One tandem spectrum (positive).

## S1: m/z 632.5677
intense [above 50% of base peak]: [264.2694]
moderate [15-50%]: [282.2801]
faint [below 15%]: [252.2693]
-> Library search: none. No confident formula. The spectrum may be mixed. RT = 17.8 min CE 27.5.

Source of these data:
Source: Mus musculus
Mass spectrometer: Thermo Q Exactive Orbitrap
Study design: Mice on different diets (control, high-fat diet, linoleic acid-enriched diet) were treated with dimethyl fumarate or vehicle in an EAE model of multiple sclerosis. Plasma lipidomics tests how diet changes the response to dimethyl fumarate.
Run details: material: blood plasma; medium: linoleic acid-enriched diet; treatment: vehicle; chromatography: Reversed phase; Thermo Acclaim C30 (150 x 2.1mm,3um); diet: LA
Project: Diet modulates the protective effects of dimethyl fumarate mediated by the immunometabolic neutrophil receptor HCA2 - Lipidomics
